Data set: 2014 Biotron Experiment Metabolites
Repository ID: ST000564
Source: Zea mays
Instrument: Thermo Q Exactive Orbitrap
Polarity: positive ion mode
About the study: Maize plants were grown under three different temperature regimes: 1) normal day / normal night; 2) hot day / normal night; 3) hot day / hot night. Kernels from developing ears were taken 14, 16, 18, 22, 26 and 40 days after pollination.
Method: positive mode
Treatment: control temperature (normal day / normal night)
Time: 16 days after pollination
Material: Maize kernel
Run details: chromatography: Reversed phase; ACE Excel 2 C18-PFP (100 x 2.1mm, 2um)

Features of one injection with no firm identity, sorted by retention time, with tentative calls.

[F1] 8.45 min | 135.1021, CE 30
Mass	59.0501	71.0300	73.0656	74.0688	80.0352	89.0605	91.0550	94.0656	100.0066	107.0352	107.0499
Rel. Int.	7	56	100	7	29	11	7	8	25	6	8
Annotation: Fragments with one fitting formula: 89.0605 C4H9O2+, 73.0656 C4H9O+, 59.0501 C3H7O+.

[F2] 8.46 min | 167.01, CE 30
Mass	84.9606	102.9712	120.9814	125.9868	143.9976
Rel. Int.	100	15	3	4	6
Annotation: Reads as calcium adduct ion (CaC3H8N2O2Na+).

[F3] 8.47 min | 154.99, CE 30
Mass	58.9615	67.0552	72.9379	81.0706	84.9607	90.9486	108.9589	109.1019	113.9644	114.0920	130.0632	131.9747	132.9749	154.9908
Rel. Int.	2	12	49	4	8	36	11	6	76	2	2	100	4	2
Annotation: Reads as inorganic or metal-containing ion.

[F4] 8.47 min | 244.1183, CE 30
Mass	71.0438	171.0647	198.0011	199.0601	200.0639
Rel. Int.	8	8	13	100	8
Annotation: No annotation.

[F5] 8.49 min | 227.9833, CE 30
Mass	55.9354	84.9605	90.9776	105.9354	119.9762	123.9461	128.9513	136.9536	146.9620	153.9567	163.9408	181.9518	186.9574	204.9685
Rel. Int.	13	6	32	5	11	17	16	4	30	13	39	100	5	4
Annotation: Reads as inorganic or metal-containing ion.

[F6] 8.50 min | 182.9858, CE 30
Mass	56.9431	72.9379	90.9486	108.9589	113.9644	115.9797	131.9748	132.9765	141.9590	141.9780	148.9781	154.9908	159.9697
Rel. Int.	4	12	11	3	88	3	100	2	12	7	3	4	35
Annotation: Reads as inorganic or metal-containing ion.

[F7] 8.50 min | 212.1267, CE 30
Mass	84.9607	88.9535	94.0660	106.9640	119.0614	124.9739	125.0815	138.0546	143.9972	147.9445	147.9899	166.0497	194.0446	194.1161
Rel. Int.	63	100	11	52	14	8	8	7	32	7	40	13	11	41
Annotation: Not annotated.

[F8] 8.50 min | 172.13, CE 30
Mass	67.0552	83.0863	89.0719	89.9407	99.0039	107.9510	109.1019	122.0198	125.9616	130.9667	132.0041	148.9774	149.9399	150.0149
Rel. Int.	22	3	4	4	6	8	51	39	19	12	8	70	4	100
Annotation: Not annotated.
